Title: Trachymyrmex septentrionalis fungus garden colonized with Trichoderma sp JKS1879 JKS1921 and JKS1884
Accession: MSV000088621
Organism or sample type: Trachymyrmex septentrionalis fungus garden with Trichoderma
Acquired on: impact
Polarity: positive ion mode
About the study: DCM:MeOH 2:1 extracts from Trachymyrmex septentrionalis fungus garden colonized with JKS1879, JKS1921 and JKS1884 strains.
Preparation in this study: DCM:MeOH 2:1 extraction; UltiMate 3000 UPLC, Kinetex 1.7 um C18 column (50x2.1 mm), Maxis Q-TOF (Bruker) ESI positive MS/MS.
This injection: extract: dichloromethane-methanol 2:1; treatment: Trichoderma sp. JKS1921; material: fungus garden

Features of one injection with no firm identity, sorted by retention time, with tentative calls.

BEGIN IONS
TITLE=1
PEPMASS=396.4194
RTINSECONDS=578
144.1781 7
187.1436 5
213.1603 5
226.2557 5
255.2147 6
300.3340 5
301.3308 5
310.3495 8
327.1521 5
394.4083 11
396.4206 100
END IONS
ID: Best ion formula, uncertain: C26H54NO+.

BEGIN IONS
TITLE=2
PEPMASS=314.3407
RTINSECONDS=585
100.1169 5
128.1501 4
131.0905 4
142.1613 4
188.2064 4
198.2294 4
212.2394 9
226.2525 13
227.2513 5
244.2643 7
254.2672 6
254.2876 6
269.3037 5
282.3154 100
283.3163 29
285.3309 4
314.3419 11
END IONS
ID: Precursor loses CH4O to 282.3154. Tentative formulas, best first: C20H44NO+ (score 0.67, explains 45%). If right, neutral C20H43NO, [M+H]+. Under C20H44NO+: peaks explained: 282.3154 C19H40N+, 254.2876 C17H36N+, 244.2643 C15H34NO+, 226.2525 C15H32N+, 212.2394 C14H30N+.

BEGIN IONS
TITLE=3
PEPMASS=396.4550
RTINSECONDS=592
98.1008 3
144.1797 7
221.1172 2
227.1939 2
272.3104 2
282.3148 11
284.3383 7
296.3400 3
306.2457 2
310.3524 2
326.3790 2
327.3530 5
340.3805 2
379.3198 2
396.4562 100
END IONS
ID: Best ion formula, uncertain: C27H58N+.

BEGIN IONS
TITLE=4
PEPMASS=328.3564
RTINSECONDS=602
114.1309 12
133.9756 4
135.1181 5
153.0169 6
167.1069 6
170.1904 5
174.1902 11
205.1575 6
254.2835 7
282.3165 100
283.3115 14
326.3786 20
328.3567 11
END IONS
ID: Best ion formula, uncertain: C21H46NO+. This spectrum alone may not be enough to confirm it.
Assigned peaks: 328.3567 C21H46NO+ (precursor) | 282.3165 C19H40N+ | 170.1904 C11H24N+

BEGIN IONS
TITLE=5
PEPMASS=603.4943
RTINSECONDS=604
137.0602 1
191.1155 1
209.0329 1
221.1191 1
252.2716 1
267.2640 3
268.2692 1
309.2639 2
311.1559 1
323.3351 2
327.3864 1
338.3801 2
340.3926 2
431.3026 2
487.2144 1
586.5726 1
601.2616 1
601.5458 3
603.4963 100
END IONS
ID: Best ion formula, uncertain: C38H67O5+. A better scan would help confirm this.

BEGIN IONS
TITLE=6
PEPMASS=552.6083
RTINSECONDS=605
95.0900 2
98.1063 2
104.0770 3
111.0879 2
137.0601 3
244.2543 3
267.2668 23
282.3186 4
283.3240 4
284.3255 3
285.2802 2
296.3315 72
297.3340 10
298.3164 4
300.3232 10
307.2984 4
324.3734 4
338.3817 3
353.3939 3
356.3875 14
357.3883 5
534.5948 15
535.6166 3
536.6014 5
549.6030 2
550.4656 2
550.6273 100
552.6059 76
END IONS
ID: Best ion formula, uncertain: C37H78NO+.

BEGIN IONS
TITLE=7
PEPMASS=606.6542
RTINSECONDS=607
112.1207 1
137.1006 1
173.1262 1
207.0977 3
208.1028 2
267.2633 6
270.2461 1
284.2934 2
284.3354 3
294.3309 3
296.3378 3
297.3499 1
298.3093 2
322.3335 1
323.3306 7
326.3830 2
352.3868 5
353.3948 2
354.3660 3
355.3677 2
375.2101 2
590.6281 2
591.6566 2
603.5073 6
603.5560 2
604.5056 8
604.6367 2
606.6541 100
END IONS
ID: Reads as siloxane background ion. A better scan would help confirm this.

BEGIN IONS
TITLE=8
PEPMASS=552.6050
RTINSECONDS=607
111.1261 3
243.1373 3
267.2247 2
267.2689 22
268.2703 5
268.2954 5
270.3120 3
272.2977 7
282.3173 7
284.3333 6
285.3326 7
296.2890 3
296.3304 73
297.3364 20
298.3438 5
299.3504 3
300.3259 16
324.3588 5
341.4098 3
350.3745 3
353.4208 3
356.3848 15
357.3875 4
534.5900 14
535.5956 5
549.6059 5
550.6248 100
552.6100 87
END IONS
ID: Best ion formula, uncertain: C37H78NO+.

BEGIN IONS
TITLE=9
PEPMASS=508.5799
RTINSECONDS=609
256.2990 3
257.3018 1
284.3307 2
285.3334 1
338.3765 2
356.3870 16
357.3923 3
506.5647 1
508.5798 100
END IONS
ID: Ion formula C35H74N+; adduct and structure open. A better scan would help confirm this.

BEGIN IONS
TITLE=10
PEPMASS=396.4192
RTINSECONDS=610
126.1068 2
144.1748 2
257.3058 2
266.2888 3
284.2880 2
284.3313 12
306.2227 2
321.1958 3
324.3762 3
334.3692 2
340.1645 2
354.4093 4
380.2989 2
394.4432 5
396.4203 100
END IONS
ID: Best ion formula, uncertain: C26H54NO+.

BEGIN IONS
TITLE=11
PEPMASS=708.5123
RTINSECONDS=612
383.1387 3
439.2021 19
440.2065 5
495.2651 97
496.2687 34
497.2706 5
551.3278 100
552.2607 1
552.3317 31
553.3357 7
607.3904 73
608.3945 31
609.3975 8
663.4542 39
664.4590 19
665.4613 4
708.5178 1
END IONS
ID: Tentative formulas, best first: C37H75NO9P+ (score 0.11, explains 88%).

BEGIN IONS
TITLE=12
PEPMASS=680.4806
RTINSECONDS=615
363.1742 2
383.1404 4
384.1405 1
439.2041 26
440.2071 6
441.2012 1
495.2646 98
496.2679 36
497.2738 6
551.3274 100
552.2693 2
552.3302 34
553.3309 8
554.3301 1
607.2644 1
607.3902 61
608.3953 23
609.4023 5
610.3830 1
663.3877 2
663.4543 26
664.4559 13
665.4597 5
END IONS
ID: Best ion formula, uncertain: C42H67NO4P+. Class: Organic phosphoric acids and derivatives.
Assigned peaks: 664.4559 C41H63NO4P+ | 663.4543 C42H64O4P+ | 607.3902 C38H56O4P+ | 551.3274 C34H48O4P+ | 439.2041 C26H32O4P+ | 383.1404 C22H24O4P+

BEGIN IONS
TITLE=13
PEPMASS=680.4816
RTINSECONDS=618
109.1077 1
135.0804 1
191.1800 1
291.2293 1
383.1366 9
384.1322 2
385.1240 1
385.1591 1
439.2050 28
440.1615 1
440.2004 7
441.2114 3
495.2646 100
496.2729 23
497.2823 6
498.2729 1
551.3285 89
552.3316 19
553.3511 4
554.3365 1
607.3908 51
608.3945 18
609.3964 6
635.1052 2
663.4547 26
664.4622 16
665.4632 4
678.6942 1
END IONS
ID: Best ion formula, uncertain: C42H67NO4P+. Class: Organic phosphoric acids and derivatives.
Assigned peaks: 664.4622 C42H65O4P+• | 663.4547 C42H64O4P+ | 607.3908 C38H56O4P+ | 551.3285 C34H48O4P+ | 497.2823 C30H42O4P+ | 496.2729 C30H41O4P+• | 440.2004 C25H31NO4P+ | 439.2050 C26H32O4P+

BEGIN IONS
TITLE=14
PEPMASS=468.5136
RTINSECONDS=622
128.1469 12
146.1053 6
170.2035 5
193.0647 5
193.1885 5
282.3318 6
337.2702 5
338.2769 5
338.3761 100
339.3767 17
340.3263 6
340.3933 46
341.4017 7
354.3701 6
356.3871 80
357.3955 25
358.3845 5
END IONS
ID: Best ion formula, uncertain: C31H66NO+.

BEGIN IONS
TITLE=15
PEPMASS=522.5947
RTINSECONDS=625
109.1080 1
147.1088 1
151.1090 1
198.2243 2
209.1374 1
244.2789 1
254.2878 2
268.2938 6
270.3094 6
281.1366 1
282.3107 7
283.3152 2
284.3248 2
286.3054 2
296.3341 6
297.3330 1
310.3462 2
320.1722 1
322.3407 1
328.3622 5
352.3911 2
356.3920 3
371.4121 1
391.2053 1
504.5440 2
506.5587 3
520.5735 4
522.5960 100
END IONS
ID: Best ion formula, uncertain: C36H76N+.

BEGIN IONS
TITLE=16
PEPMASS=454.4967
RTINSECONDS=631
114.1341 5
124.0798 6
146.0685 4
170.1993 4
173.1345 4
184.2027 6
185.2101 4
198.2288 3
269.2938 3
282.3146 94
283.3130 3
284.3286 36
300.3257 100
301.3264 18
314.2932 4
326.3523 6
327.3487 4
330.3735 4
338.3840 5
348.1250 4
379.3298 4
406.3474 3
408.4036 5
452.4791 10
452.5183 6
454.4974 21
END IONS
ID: Best ion formula, uncertain: C30H64NO+. A better scan would help confirm this.

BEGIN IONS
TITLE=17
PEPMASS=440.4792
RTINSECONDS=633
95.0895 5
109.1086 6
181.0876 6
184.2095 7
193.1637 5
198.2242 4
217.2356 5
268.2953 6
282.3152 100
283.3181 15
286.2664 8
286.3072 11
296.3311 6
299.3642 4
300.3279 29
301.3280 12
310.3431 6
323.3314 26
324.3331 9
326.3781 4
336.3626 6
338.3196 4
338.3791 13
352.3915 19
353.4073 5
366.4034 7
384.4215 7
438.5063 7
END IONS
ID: Ion formula C29H62NO+; adduct and structure open. A better scan would help confirm this.
Assigned peaks: 384.4215 C25H54NO+ | 338.3791 C23H48N+ | 326.3781 C22H48N+ | 300.3279 C19H42NO+ | 296.3311 C20H42N+ | 282.3152 C19H40N+

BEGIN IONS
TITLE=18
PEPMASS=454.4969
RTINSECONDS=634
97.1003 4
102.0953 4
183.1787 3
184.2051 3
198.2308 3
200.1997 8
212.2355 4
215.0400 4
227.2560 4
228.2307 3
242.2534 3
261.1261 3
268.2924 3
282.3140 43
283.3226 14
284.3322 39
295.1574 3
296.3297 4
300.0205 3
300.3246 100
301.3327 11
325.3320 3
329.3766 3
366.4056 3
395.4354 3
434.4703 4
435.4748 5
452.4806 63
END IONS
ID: Best ion formula, uncertain: C30H64NO+. A better scan would help confirm this.

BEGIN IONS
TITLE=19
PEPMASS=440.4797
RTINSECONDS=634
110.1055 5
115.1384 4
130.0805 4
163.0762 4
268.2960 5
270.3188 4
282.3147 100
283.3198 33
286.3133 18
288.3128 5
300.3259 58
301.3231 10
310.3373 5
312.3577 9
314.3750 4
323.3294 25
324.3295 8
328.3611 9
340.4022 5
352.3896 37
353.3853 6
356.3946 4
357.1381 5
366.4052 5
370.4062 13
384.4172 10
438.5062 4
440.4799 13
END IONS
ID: Ion formula C29H62NO+; adduct and structure open. A better scan would help confirm this.
